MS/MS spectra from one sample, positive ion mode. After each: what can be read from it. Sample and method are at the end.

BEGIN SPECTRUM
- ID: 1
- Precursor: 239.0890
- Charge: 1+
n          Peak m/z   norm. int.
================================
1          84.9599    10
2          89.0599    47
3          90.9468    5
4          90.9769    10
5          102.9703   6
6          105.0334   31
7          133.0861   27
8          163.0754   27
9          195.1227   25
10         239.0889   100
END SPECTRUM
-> [M+Na]+ of C10H16O5; best candidate, uncertain: Lactone G (AA-DEG), O=C1CCCCC(=O)OCCOCCO1. This ion alone may not settle the call. Confidence 0.58. RT = 429 s.
Fragment ions: 89.0599: C4H9O2+; 105.0334: C7H5O+; 133.0861: C6H13O3+; 163.0754: C10H11O2+ (loss of H5NaO3); 239.0889: C10H16NaO5+ (precursor)

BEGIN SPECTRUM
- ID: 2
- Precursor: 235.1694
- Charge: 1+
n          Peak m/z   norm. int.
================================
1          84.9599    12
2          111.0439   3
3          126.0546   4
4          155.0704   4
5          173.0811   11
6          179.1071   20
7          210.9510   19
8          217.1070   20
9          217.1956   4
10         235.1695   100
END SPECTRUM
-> Best ion formula, uncertain: C15H23O2+. RT = 433 s

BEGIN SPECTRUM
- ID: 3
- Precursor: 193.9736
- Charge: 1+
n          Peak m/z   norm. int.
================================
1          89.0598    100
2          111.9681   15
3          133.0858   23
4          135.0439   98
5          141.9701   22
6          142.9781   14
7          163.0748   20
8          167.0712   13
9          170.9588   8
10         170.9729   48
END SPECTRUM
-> No confident formula. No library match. RT = 438 s

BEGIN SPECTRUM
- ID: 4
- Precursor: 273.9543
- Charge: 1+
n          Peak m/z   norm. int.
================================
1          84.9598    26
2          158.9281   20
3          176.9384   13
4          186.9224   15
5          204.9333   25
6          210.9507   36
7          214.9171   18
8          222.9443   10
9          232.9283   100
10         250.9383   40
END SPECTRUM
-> Reads as inorganic or metal-containing ion. Confidence 0.80. RT = 442 s

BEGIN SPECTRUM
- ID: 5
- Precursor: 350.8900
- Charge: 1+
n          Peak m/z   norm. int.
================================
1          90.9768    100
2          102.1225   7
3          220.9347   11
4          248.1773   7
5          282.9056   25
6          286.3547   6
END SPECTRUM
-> Reads as inorganic or metal-containing ion. Confidence 0.80. RT = 443 s

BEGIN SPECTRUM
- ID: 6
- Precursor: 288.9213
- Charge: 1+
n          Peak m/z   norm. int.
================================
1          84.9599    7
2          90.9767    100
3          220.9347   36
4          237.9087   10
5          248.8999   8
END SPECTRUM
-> Reads as inorganic or metal-containing ion. Confidence 0.80. RT = 446 s

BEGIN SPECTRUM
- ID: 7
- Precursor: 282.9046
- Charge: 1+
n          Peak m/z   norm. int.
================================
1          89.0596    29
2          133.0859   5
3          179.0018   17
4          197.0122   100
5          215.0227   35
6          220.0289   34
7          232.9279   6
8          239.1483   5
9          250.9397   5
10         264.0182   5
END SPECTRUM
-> No confident formula. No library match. RT = 453 s

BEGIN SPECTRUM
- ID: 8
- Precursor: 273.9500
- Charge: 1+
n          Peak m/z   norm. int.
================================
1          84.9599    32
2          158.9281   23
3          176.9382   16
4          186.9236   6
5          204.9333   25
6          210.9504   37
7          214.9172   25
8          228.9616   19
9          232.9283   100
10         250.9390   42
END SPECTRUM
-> Reads as inorganic or metal-containing ion. Confidence 0.80. RT = 470 s

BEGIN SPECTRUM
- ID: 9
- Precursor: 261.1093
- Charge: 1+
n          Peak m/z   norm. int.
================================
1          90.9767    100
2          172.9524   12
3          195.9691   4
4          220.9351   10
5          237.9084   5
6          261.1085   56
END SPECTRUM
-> Reads as inorganic or metal-containing ion. Confidence 0.80. RT = 479 s

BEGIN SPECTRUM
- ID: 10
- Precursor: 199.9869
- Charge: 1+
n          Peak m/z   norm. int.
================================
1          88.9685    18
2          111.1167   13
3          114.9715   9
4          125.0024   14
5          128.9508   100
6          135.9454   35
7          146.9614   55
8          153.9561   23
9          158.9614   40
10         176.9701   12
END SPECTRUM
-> Reads as inorganic or metal-containing ion. Confidence 0.80. RT = 483 s

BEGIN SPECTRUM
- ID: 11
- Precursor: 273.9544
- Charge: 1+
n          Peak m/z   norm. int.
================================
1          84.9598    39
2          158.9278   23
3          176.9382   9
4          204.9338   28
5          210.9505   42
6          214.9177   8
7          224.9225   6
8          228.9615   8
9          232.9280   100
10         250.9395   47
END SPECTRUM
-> Reads as inorganic or metal-containing ion. Confidence 0.80. RT = 484 s

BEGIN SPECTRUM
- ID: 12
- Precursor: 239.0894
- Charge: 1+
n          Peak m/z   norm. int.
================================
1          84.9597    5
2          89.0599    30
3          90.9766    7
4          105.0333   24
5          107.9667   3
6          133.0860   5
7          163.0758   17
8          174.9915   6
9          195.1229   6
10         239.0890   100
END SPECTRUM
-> [M+Na]+ of C10H16O5; best candidate, uncertain: Lactone G (AA-DEG), O=C1CCCCC(=O)OCCOCCO1. This ion alone may not settle the call. Confidence 0.58. RT = 487 s.
Fragment ions: 89.0599: C4H9O2+; 105.0333: C7H5O+; 133.0860: C6H13O3+; 163.0758: C10H11O2+ (loss of H5NaO3); 239.0890: C10H16NaO5+ (precursor)

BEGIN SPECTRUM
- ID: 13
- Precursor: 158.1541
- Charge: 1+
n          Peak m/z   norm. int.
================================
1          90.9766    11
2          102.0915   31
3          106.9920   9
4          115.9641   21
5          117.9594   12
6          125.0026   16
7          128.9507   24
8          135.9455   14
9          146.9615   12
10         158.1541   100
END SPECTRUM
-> Best ion formula, uncertain: C9H20NO+. RT = 488 s

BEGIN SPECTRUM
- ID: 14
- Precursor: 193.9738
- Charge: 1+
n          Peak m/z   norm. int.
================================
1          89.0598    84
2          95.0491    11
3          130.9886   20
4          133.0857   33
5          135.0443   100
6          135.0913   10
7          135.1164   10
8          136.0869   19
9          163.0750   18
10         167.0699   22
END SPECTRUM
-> No confident formula. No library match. RT = 489 s

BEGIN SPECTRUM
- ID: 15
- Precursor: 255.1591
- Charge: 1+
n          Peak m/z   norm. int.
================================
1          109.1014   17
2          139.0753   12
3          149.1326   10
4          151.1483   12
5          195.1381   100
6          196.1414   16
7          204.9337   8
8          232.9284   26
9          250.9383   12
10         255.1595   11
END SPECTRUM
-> C14H23O4+; most likely C14H22O4 as [M+H]+. No structure assigned. Confidence 0.89. RT = 489 s.
Fragment ions: 109.1014: C8H13+; 139.0753: C8H11O2+; 149.1326: C11H17+; 151.1483: C11H19+; 195.1381: C12H19O2+ (loss of C2H4O2); 255.1595: C14H23O4+ (precursor)

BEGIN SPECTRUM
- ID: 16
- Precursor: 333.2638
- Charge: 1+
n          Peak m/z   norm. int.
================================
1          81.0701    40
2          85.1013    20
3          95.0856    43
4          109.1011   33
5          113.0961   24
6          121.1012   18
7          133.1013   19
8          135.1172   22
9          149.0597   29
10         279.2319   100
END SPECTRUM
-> C18H37O5+; most likely C18H36O5 as [M+H]+. No structure assigned. Class: Fatty Acyls. Confidence 0.98. RT = 494 s.
Chance of each structure for C18H36O5 [M+H]+: 9,11,12-trihydroxyoctadecanoic acid, CCCCCCC(O)C(O)CC(O)CCCCCCCC(=O)O 9%; 10,11,12-trihydroxyoctadecanoic acid, CCCCCCC(O)C(O)C(O)CCCCCCCCC(=O)O 6%; 9,10,12-trihydroxyoctadecanoic acid, CCCCCCC(O)CC(O)C(O)CCCCCCCC(=O)O 5%; not listed 80%
Fragment ions: 81.0701: C6H9+; 85.1013: C6H13+; 95.0856: C7H11+; 109.1011: C8H13+; 113.0961: C7H13O+; 121.1012: C9H13+; 133.1013: C10H13+; 135.1172: C10H15+; 279.2319: C18H31O2+ (loss of 3 H2O)

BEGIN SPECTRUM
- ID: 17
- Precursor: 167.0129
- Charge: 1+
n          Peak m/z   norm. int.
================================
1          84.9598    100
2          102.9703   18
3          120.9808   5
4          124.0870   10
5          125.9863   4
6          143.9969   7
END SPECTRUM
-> Reads as calcium adduct ion (CaC5H7N2O2+). Confidence 0.86. RT = 495 s

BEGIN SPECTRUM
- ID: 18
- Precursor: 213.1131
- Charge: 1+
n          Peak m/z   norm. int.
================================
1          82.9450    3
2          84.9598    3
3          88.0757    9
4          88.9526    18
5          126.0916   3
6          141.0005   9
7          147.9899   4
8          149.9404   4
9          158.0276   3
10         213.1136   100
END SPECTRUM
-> Best ion formula, uncertain: C12H13N4+. This ion alone may not settle the call. RT = 497 s

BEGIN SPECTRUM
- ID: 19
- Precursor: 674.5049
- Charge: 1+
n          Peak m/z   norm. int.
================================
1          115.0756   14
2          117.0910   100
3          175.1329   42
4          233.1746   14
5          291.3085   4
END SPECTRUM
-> Likely PPG (11), CC(O)COC(C)COC(C)COC(C)COC(C)COC(C)COC(C)COC(C)COC(C)COC(C)COC(C)CO or a close isomer (C33H68O12, [M+NH4]+). Class: Organooxygen compounds. Confidence 0.79. RT = 507 s.
Chance of each structure for C33H68O12 [M+NH4]+: PPG (11), CC(O)COC(C)COC(C)COC(C)COC(C)COC(C)COC(C)COC(C)COC(C)COC(C)COC(C)CO 35%; not listed 65%
Fragment ions: 115.0756: C6H11O2+; 117.0910: C6H13O2+; 175.1329: C9H19O3+; 233.1746: C12H25O4+

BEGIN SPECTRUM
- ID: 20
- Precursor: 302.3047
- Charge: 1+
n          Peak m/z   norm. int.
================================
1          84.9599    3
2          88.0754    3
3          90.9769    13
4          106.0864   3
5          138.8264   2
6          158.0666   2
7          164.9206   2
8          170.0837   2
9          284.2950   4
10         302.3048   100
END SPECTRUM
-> Best ion formula, uncertain: C18H40NO2+. RT = 508 s

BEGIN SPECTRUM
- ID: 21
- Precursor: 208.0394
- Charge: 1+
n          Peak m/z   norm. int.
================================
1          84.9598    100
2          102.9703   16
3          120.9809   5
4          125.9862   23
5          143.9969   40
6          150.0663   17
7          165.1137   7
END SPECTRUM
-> Reads as calcium adduct ion (CaC7H10N3O2+). Confidence 0.80. RT = 514 s

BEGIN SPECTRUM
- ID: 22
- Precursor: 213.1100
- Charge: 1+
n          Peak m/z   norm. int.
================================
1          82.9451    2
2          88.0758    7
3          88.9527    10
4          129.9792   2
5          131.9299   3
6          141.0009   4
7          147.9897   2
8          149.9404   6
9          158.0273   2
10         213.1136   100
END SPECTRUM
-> No confident formula. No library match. RT = 515 s

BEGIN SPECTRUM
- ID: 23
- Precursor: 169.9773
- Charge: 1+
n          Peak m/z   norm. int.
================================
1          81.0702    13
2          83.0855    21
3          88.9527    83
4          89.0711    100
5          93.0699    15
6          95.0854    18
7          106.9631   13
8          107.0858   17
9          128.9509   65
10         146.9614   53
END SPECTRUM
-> No confident formula. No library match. RT = 516 s

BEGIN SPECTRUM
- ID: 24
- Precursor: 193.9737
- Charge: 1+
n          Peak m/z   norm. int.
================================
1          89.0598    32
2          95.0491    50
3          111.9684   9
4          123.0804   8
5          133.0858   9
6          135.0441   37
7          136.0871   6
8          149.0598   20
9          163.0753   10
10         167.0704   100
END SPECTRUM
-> No confident formula. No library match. RT = 516 s

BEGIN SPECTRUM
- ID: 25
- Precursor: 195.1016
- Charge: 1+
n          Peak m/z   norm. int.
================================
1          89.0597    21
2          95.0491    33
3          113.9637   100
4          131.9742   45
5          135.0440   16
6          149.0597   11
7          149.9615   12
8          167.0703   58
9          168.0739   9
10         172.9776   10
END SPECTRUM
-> C11H15O3+; most likely C11H14O3 as [M+H]+. No structure assigned. RT = 517 s

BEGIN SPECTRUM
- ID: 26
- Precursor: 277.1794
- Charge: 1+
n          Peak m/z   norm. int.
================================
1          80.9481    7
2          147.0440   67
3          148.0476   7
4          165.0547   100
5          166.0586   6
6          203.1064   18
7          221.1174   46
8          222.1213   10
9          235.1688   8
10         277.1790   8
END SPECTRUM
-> [M+H]+ of C17H24O3; a weak lead is 3,5-Di-tert-butyl-4-hydroxycinnamic acid, (E)-, CC(C)(C)c1cc(C=CC(=O)O)cc(C(C)(C)C)c1O or something close to it. Confidence 0.52. RT = 519 s.
Chance of each structure for C17H24O3 [M+H]+: 3,5-Di-tert-butyl-4-hydroxycinnamic acid, (E)-, CC(C)(C)c1cc(C=CC(=O)O)cc(C(C)(C)C)c1O 40%; 6,8-ditert-butyl-2-hydroxy-2,3-dihydrochromen-4-one, CC(C)(C)c1cc2c(c(C(C)(C)C)c1)OC(O)CC2=O 4%; not listed 56%
Fragment ions: 147.0440: C9H7O2+; 165.0547: C9H9O3+; 203.1064: C13H15O2+ (loss of C4H10O); 221.1174: C13H17O3+ (loss of C4H8); 235.1688: C15H23O2+ (loss of C2H2O); 277.1790: C17H25O3+ (precursor)

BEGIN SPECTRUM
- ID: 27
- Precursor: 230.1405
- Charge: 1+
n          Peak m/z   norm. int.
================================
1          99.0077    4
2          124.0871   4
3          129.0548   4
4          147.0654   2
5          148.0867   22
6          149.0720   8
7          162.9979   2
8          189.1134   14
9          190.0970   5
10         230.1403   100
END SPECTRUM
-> Best ion formula, uncertain: C12H16N5+. Class: Diazines. Confidence 0.81. RT = 519 s.
Fragment ions: 124.0871: C6H10N3+; 148.0867: C8H10N3+ (loss of C4H6N2); 189.1134: C10H13N4+ (loss of C2H3N); 230.1403: C12H16N5+ (precursor)

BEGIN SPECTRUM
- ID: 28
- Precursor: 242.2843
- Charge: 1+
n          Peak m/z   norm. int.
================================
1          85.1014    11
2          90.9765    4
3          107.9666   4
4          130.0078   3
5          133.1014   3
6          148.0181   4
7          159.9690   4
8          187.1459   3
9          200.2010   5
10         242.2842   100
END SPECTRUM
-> Composition C16H36N+; not identified further. RT = 522 s

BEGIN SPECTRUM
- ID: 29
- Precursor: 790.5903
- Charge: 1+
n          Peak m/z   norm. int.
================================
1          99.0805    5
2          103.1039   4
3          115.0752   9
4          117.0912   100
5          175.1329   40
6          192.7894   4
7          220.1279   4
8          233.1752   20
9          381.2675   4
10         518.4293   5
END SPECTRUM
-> [M+NH4]+ of C39H80O14; a weak lead is CC(O)COC(C)COC(C)COC(C)COC(C)COC(C)COC(C)COC(C)COC(C)COC(C)COC(C)COC(C)COC(C)CO or something close to it. Class: Organooxygen compounds. Confidence 0.52. RT = 523 s.
Chance of each structure for C39H80O14 [M+NH4]+: CC(O)COC(C)COC(C)COC(C)COC(C)COC(C)COC(C)COC(C)COC(C)COC(C)COC(C)COC(C)COC(C)CO 43%; not listed 57%
Fragment ions: 99.0805: C6H11O+; 115.0752: C6H11O2+; 117.0912: C6H13O2+; 175.1329: C9H19O3+; 233.1752: C12H25O4+

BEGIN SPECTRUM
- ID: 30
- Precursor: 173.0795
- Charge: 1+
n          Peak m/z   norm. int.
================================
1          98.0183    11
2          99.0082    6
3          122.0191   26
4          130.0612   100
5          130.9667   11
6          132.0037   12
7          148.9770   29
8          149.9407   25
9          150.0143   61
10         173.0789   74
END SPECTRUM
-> Best ion formula, uncertain: C6H14NaO4+. This spectrum alone may not be enough to confirm it. RT = 524 s

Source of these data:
MS platform: Q Exactive
Run type: blank
Data set: ONR RatStudy
Keywords: Sleep Deprivation
